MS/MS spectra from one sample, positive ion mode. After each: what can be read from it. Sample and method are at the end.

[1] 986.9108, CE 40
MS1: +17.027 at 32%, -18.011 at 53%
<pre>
	69.071; 55 <C5H9+>
	71.086; 28 <C5H11+>
	79.055; 36 <C6H7+>
	81.071; 91 <C6H9+>
	83.086; 46 <C6H11+>
	93.071; 37 <C7H9+>
	95.086; 76 <C7H11+>
	97.102; 29 <C7H13+>
	109.102; 31 <C8H13+>
	121.102; 33 <C9H13+>
	573.489; 26 <C37H65O4+>
	575.504; 47
	603.539; 32 <C39H71O4+>
	663.630; 37
	687.629; 100
	689.644; 56
	715.661; 54
	717.679; 25 <C47H89O4+>
</pre>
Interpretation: The ion is C63H120NO6+. Likely class: Glycerolipids. Observed at 724 s.

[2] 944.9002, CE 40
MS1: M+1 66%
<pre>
	67.055; 32 <C5H7+>
	69.071; 40 <C5H9+>
	71.086; 49 <C5H11+>
	79.055; 14 <C6H7+>
	81.071; 37 <C6H9+>
	83.086; 26 <C6H11+>
	85.102; 32 <C6H13+>
	93.071; 14 <C7H9+>
	95.086; 35 <C7H11+>
	97.102; 17 <C7H13+>
	109.102; 15 <C8H13+>
	121.102; 10 <C9H13+>
	240.269; 9 <C16H34N+>
	593.588; 28 <C39H77O3+>
	647.634; 16
	659.599; 25 <C43H79O4+>
	661.613; 24
	687.629; 100
</pre>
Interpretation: Best ion formula, uncertain: C61H118NO5+. Observed at 725 s.

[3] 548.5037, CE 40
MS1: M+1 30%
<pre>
	57.071; 10 <C4H9+>
	71.086; 4 <C5H11+>
	74.097; 1
	85.102; 3
	88.113; 1
	102.128; 1
	107.050; 100 <C7H7O+>
	121.065; 5 <C8H9O+>
	149.060; 49 <C9H9O2+>
	163.112; 15 <C11H15O+>
	167.070; 18 <C9H11O3+>
	205.122; 4
	219.174; 4
	243.724; 1
	301.799; 6
	419.352; 15
</pre>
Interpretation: [M+NH4]+ of C35H62O3; probably Irganox 1076, CCCCCCCCCCCCCCCCCCOC(=O)CCc1cc(C(C)(C)C)c(O)c(C(C)(C)C)c1 or a near isomer. Likely class: Fatty Acyls. Observed at 726 s.
Structure candidates for C35H62O3 [M+NH4]+, most likely first: Irganox 1076, CCCCCCCCCCCCCCCCCCOC(=O)CCc1cc(C(C)(C)C)c(O)c(C(C)(C)C)c1: 82%; none of these: 18%

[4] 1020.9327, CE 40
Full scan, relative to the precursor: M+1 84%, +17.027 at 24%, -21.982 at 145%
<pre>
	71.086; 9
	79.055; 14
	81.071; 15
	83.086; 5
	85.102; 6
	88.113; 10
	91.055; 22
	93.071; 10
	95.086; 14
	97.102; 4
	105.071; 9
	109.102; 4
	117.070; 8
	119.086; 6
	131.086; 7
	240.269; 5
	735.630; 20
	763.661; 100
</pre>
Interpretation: Best ion formula, uncertain: C67H122NO5+. This ion alone may not settle the call. Observed at 728 s.

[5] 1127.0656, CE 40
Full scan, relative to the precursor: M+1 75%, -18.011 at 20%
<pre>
	85.102; 9 <C6H13+>
	88.113; 2
	102.128; 100
	103.132; 1
</pre>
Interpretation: Best ion formula, uncertain: C73H140NO6+. This scan alone may not settle the call. Observed at 729 s.

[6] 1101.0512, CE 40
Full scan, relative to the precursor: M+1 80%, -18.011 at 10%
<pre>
	85.102; 8 <C6H13+>
	88.113; 2
	102.128; 100
</pre>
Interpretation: Best ion formula, uncertain: C71H138NO6+. Likely class: Glycerolipids. Observed at 729 s.

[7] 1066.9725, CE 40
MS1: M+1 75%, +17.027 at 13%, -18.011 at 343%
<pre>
	79.055; 60 <C6H7+>
	81.071; 97 <C6H9+>
	83.086; 40 <C6H11+>
	88.113; 65
	91.055; 76 <C7H7+>
	93.070; 64 <C7H9+>
	95.086; 96 <C7H11+>
	105.071; 50 <C8H9+>
	107.086; 30 <C8H11+>
	109.102; 44 <C8H13+>
	119.086; 31 <C9H11+>
	121.102; 36 <C9H13+>
	653.549; 74
	689.647; 47 <C45H85O4+>
	717.675; 100
	743.692; 40
	745.708; 34
	767.695; 43 <C51H91O4+>
</pre>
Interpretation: Best ion formula, uncertain: C69H128NO6+. Observed at 729 s.

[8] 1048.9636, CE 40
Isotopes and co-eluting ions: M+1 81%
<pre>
	74.097; 38 <C4H12N+>
	79.055; 32 <C6H7+>
	81.071; 42 <C6H9+>
	83.086; 30 <C6H11+>
	85.102; 33 <C6H13+>
	91.055; 46 <C7H7+>
	93.071; 24 <C7H9+>
	95.086; 35 <C7H11+>
	97.102; 24 <C7H13+>
	102.128; 100 <C6H16N+>
	105.071; 18 <C8H9+>
	109.102; 13 <C8H13+>
	119.086; 14 <C9H11+>
	131.086; 14 <C10H11+>
	703.698; 94 <C45H92NaO3+>
	763.660; 79 <C49H88NaO4+>
	765.676; 43 <C49H90NaO4+>
	791.692; 64 <C51H92NaO4+>
</pre>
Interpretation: Best ion formula, uncertain: C67H127NNaO5+. This ion alone may not settle the call. Observed at 731 s.

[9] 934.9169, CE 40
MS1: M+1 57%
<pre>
	67.055; 17 <C5H7+>
	69.071; 30 <C5H9+>
	71.086; 100 <C5H11+>
	81.071; 19 <C6H9+>
	83.086; 21 <C6H11+>
	85.102; 61 <C6H13+>
	88.113; 16
	95.086; 20 <C7H11+>
	97.102; 17 <C7H13+>
	102.128; 28
	535.509; 33
	537.525; 15
	563.540; 17
	635.635; 20 <C42H83O3+>
	661.650; 56
	663.666; 68
	675.633; 21
	689.677; 10
</pre>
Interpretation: Best ion formula, uncertain: C60H120NO5+. Observed at 731 s.

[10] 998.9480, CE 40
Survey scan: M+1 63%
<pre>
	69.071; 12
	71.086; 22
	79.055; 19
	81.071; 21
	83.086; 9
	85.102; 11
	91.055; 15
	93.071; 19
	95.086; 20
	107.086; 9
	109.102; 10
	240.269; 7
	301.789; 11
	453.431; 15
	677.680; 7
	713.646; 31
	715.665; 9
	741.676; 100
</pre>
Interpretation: Low-mass fragments fit 109.102 C8H13+, 107.086 C8H11+, 95.086 C7H11+, 93.071 C7H9+, 91.055 C7H7+, 85.102 C6H13+, 83.086 C6H11+, 81.071 C6H9+, 79.055 C6H7+, 71.086 C5H11+, 69.071 C5H9+. No confident formula. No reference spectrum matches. Observed at 733 s.

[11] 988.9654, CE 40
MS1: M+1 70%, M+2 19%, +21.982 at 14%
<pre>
	69.071; 100 <C5H9+>
	71.086; 93 <C5H11+>
	81.071; 50 <C6H9+>
	83.086; 67 <C6H11+>
	85.102; 61 <C6H13+>
	95.086; 41 <C7H11+>
	97.102; 54 <C7H13+>
	102.128; 33
	109.102; 23 <C8H13+>
	111.117; 17 <C8H15+>
	563.541; 60 <C37H71O3+>
	577.555; 31
	589.555; 15
	591.577; 15
	689.677; 91
	703.667; 41
	715.695; 78
	717.712; 43
</pre>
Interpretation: Best ion formula, uncertain: C64H126NO5+. Observed at 734 s.

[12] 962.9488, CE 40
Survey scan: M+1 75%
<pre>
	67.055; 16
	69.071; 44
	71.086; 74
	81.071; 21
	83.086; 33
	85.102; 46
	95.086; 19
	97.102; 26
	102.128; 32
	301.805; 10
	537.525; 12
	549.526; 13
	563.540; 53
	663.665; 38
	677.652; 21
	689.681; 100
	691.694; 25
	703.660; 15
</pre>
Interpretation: Low-mass fragments fit 102.128 C6H16N+, 97.102 C7H13+, 95.086 C7H11+, 85.102 C6H13+, 83.086 C6H11+, 81.071 C6H9+, 71.086 C5H11+, 69.071 C5H9+, 67.055 C5H7+. No confident formula. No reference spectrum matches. Observed at 734 s.

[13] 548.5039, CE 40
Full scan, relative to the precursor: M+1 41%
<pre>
	57.071; 10 <C4H9+>
	71.087; 5 <C5H11+>
	85.102; 3
	88.113; 1
	102.129; 1
	107.050; 100 <C7H7O+>
	121.065; 5 <C8H9O+>
	149.060; 53 <C9H9O2+>
	163.112; 15 <C11H15O+>
	167.070; 17 <C9H11O3+>
	203.144; 1
	205.123; 3
	219.174; 3
	301.773; 3
	301.815; 2
	419.353; 14
</pre>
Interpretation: [M+NH4]+ of C35H62O3; probably Irganox 1076, CCCCCCCCCCCCCCCCCCOC(=O)CCc1cc(C(C)(C)C)c(O)c(C(C)(C)C)c1 or a near isomer. Likely class: Fatty Acyls. Observed at 735 s.
Structure candidates for C35H62O3 [M+NH4]+, most likely first: Irganox 1076, CCCCCCCCCCCCCCCCCCOC(=O)CCc1cc(C(C)(C)C)c(O)c(C(C)(C)C)c1: 82%; none of these: 18%

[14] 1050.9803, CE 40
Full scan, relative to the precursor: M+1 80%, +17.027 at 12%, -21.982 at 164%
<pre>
	79.055; 23 <C6H7+>
	81.071; 28 <C6H9+>
	83.086; 14 <C6H11+>
	85.102; 38 <C6H13+>
	88.113; 10
	91.055; 42 <C7H7+>
	93.071; 23 <C7H9+>
	95.086; 27 <C7H11+>
	105.071; 19 <C8H9+>
	117.070; 12 <C9H9+>
	119.086; 16 <C9H11+>
	301.788; 19
	311.239; 12 <C22H31O+>
	637.560; 19 <C43H73O3+>
	705.714; 94 <C47H93O3+>
	765.676; 100
	767.691; 19
	793.707; 33
</pre>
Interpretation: The ion is C69H128NO5+. Likely class: Glycerolipids. Observed at 735 s.

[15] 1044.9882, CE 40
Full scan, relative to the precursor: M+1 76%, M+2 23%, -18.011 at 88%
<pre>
	79.055; 14 <C6H7+>
	81.071; 46 <C6H9+>
	83.086; 23 <C6H11+>
	85.102; 10 <C6H13+>
	88.113; 32
	93.071; 16 <C7H9+>
	95.086; 42 <C7H11+>
	97.102; 17 <C7H13+>
	109.102; 18 <C8H13+>
	121.102; 14 <C9H13+>
	603.537; 33 <C39H71O4+>
	631.567; 52
	659.597; 9
	689.642; 11
	717.677; 44
	745.708; 100
	771.721; 9
	773.739; 21
</pre>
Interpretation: The ion is C67H130NO6+. Likely class: Glycerolipids. Observed at 736 s.

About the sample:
Sample origin: Homo sapiens
Instrument: Thermo Q Exactive HF hybrid Orbitrap
Material: A549 cells
Strain: A549
Time: 4 days
Treatment: mock infection (DMEM only)
Dataset: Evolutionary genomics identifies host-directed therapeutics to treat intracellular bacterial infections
